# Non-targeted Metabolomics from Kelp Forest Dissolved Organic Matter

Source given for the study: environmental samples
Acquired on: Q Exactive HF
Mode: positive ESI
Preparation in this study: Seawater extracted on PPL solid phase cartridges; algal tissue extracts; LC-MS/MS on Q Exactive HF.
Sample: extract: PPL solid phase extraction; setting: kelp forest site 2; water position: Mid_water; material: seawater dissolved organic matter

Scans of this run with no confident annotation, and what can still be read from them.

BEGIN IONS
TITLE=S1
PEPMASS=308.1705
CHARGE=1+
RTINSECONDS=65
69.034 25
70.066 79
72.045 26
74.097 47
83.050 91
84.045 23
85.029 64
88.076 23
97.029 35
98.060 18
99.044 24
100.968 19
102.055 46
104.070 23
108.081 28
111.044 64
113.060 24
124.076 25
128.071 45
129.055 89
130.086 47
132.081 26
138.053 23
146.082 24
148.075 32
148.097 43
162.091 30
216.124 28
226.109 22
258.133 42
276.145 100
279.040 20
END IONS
C13H26NO7+; most likely C13H25NO7 as [M+H]+. No structure assigned.
Peak assignments: 276.145 C12H22NO6+ (loss of CH4O) | 258.133 C12H20NO5+ (loss of CH6O2) | 226.109 C11H16NO4+ (loss of C2H10O3) | 216.124 C10H18NO4+ (loss of C3H8O3) | 162.091 C10H12NO+ (loss of C3H14O6) | 148.097 C6H14NO3+ (loss of C7H12O4) | 148.075 C9H10NO+ (loss of C4H16O6) | 146.082 C6H12NO3+ (loss of C7H14O4) | 132.081 C9H10N+ (loss of C4H16O7) | 130.086 C6H12NO2+ (loss of C7H14O5) | 129.055 C6H9O3+ (loss of C7H17NO4) | 128.071 C6H10NO2+ (loss of C7H16O5) | 124.076 C7H10NO+ (loss of C6H16O6) | 113.060 C6H9O2+ (loss of C7H17NO5) | 111.044 C6H7O2+ (loss of C7H19NO5) | 108.081 C7H10N+ | 104.070 C4H10NO2+ | 102.055 C4H8NO2+ | 99.044 C5H7O2+ | 98.060 C5H8NO+ | 97.029 C5H5O2+ | 88.076 C4H10NO+ | 85.029 C4H5O2+ | 84.045 C4H6NO+ | 83.050 C5H7O+ | 74.097 C4H12N+ | 72.045 C3H6NO+ | 70.066 C4H8N+ | 69.034 C4H5O+

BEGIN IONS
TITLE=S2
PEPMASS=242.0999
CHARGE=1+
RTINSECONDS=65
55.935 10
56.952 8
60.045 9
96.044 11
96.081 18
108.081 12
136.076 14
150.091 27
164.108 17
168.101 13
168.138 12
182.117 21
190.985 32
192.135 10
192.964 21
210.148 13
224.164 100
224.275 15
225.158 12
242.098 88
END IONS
The ion is C9H17NNaO5+. This ion alone may not settle the call.

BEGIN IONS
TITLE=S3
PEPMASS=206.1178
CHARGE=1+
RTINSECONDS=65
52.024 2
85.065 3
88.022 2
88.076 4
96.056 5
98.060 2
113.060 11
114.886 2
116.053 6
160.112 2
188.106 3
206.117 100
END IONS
Tentatively 5-oxo-N-phenylhexanamide, CC(=O)CCCC(=O)Nc1ccccc1 (C12H15NO2, [M+H]+).
Peak assignments: 206.117 C12H16NO2+ (precursor) | 160.112 C11H14N+ (loss of CH2O2) | 113.060 C6H9O2+ (loss of C6H7N) | 98.060 C5H8NO+ (loss of C7H8O) | 88.076 C4H10NO+ (loss of C8H6O) | 85.065 C5H9O+ (loss of C7H7NO)
Candidates for C12H15NO2 [M+H]+, with the chance of each: 5-oxo-N-phenylhexanamide, CC(=O)CCCC(=O)Nc1ccccc1 (0.59) | not listed (0.41)

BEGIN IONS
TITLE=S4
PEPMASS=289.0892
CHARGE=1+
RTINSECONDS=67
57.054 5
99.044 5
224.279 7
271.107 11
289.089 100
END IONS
The ion is C10H18NaO8+. This ion alone may not settle the call.

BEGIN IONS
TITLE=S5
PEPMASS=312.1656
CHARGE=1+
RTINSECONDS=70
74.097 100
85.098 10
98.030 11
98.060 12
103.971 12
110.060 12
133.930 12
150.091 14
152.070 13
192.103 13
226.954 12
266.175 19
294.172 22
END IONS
Best ion formula, uncertain: C12H26NO8+. This ion alone may not settle the call.
Peak assignments: 192.103 C11H14NO2+ (loss of CH12O6) | 152.070 C8H10NO2+ (loss of C4H16O6) | 150.091 C9H12NO+ (loss of C3H14O7) | 110.060 C6H8NO+ | 98.060 C5H8NO+ | 74.097 C4H12N+

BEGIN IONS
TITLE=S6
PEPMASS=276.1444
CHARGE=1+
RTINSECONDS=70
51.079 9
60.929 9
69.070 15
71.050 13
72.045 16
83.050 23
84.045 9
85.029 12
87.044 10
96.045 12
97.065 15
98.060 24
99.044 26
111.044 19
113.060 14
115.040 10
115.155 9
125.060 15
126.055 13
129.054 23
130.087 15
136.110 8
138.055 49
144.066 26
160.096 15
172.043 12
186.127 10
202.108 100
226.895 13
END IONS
Best ion formula, uncertain: C12H22NO6+. This scan alone may not settle the call.
Peak assignments: 202.108 C9H16NO4+ (loss of C3H6O2) | 160.096 C7H14NO3+ (loss of C5H8O3) | 144.066 C6H10NO3+ (loss of C6H12O3) | 138.055 C7H8NO2+ (loss of C5H14O4) | 130.087 C6H12NO2+ (loss of C6H10O4) | 129.054 C6H9O3+ (loss of C6H13NO3) | 126.055 C6H8NO2+ (loss of C6H14O4) | 125.060 C7H9O2+ (loss of C5H13NO4) | 115.040 C5H7O3+ (loss of C7H15NO3) | 113.060 C6H9O2+ (loss of C6H13NO4) | 111.044 C6H7O2+ (loss of C6H15NO4) | 99.044 C5H7O2+ (loss of C7H15NO4) | 98.060 C5H8NO+ (loss of C7H14O5) | 97.065 C6H9O+ (loss of C6H13NO5) | 96.045 C5H6NO+ (loss of C7H16O5) | 87.044 C4H7O2+ (loss of C8H15NO4) | 85.029 C4H5O2+ (loss of C8H17NO4) | 84.045 C4H6NO+ (loss of C8H16O5) | 83.050 C5H7O+ (loss of C7H15NO5) | 72.045 C3H6NO+ | 71.050 C4H7O+ | 69.070 C5H9+
Candidates for C12H21NO6 [M+H]+, with the chance of each: CC(=O)NC1C(OC2CCC2)OC(CO)C(O)C1O (0.24) | C=CCOC1C(O)C(CO)OC(OC)C1NC(C)=O (0.08) | not listed (0.68)

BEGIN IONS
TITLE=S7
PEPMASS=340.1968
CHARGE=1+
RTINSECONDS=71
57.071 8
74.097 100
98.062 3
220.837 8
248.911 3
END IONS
Tentative formulas, best first: C14H30NO8+ (score 0.34, explains 52%). Fragments with one fitting formula: 74.097 C4H12N+.

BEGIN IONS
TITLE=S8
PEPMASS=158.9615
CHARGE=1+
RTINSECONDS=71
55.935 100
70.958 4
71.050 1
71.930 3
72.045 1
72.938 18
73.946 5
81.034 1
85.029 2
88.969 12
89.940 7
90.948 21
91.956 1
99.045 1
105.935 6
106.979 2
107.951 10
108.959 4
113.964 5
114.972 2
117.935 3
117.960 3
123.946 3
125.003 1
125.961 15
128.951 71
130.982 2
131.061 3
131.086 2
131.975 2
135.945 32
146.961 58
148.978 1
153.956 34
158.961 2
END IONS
Likely inorganic or metal-containing ion.

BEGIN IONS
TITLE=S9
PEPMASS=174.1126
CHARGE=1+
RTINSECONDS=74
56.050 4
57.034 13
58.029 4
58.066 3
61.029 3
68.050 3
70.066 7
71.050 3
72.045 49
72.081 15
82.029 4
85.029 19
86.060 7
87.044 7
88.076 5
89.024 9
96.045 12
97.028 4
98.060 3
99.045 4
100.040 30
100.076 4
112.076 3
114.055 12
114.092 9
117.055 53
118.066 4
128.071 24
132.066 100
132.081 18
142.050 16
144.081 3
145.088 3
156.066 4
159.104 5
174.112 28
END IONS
C8H16NO3+; most likely C8H15NO3 as [M+H]+. No structure assigned.
Peak assignments: 174.112 C8H16NO3+ (precursor) | 132.066 C5H10NO3+ (loss of C3H6) | 128.071 C6H10NO2+ (loss of C2H6O) | 117.055 C5H9O3+ (loss of C3H7N) | 114.092 C6H12NO+ (loss of C2H4O2) | 114.055 C5H8NO2+ (loss of C3H8O) | 100.076 C5H10NO+ (loss of C3H6O2) | 100.040 C4H6NO2+ (loss of C4H10O) | 96.045 C5H6NO+ (loss of C3H10O2) | 89.024 C3H5O3+ (loss of C5H11N) | 88.076 C4H10NO+ (loss of C4H6O2) | 87.044 C4H7O2+ (loss of C4H9NO) | 86.060 C4H8NO+ (loss of C4H8O2) | 85.029 C4H5O2+ (loss of C4H11NO) | 82.029 C4H4NO+ (loss of C4H12O2) | 72.081 C4H10N+ (loss of C4H6O3) | 72.045 C3H6NO+ (loss of C5H10O2) | 70.066 C4H8N+ (loss of C4H8O3) | 58.029 C2H4NO+ (loss of C6H12O2) | 57.034 C3H5O+ (loss of C5H11NO2) | 56.050 C3H6N+ (loss of C5H10O3)

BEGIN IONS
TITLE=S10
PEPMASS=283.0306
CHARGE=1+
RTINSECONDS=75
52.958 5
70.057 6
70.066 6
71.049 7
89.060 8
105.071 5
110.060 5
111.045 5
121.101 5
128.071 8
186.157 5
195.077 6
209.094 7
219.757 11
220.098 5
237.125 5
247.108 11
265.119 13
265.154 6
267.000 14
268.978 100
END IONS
Likely inorganic or metal-containing ion. This scan alone may not settle the call.

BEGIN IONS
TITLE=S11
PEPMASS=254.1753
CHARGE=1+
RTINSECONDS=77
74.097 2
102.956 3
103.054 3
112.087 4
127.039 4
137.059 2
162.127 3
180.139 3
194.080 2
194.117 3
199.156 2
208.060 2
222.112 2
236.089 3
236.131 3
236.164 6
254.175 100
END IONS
Best ion formula, uncertain: C14H24NO3+. This scan alone may not settle the call.

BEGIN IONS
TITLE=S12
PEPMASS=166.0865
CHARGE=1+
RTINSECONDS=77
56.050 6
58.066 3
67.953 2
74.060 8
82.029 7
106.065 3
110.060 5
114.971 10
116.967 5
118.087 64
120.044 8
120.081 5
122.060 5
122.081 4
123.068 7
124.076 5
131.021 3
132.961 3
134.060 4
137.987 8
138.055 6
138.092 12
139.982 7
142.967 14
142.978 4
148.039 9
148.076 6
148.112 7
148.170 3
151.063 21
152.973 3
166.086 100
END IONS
The ion is C9H12NO2+.

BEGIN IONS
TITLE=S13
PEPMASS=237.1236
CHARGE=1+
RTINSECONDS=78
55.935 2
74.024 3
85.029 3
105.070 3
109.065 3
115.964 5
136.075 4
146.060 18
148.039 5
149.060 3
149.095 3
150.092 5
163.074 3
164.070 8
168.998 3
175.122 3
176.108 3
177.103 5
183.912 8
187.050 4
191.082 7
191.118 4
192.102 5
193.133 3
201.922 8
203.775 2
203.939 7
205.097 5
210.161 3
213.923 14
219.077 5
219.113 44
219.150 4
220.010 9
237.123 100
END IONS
C12H17N2O3+; most likely C12H16N2O3 as [M+H]+. No structure assigned.
Peak assignments: 237.123 C12H17N2O3+ (precursor) | 219.113 C12H15N2O2+ (loss of H2O) | 205.097 C11H13N2O2+ (loss of CH4O) | 193.133 C11H17N2O+ (loss of CO2) | 192.102 C11H14NO2+ (loss of CH3NO) | 191.118 C11H15N2O+ (loss of CH2O2) | 191.082 C10H11N2O2+ (loss of C2H6O) | 177.103 C10H13N2O+ (loss of C2H4O2) | 176.108 C11H14NO+ (loss of CH3NO2) | 164.070 C9H10NO2+ (loss of C3H7NO) | 150.092 C9H12NO+ (loss of C3H5NO2) | 149.060 C9H9O2+ (loss of C3H8N2O) | 148.039 C8H6NO2+ (loss of C4H11NO) | 146.060 C9H8NO+ (loss of C3H9NO2) | 136.075 C8H10NO+ (loss of C4H7NO2) | 109.065 C7H9O+ (loss of C5H8N2O2) | 105.070 C8H9+ (loss of C4H8N2O3) | 85.029 C4H5O2+ (loss of C8H12N2O) | 74.024 C2H4NO2+ (loss of C10H13NO)
Candidates for C12H16N2O3 [M+H]+, with the chance of each: Cyclobarbital, CCC1(C2=CCCCC2)C(=O)NC(=O)NC1=O (0.47) | not listed (0.53)

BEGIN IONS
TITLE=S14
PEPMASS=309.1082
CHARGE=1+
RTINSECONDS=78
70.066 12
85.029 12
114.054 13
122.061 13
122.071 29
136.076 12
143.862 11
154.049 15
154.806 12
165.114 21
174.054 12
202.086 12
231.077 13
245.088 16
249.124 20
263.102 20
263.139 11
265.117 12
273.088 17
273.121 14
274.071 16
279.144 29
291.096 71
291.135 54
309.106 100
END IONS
The ion is C14H17N2O6+. This scan alone may not settle the call.

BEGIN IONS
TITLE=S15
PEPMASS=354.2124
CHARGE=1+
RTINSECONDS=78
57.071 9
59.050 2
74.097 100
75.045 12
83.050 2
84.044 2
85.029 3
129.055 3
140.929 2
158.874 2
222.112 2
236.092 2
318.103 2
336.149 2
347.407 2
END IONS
Tentative formulas, best first: C15H32NO8+ (score 0.82, explains 62%). Assuming C15H32NO8+: peaks explained: 75.045 C3H7O2+, 57.071 C4H9+.

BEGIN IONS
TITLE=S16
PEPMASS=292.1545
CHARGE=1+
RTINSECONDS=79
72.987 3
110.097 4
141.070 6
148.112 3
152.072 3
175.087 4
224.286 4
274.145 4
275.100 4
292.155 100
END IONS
Best ion formula, uncertain: C16H22NO4+.
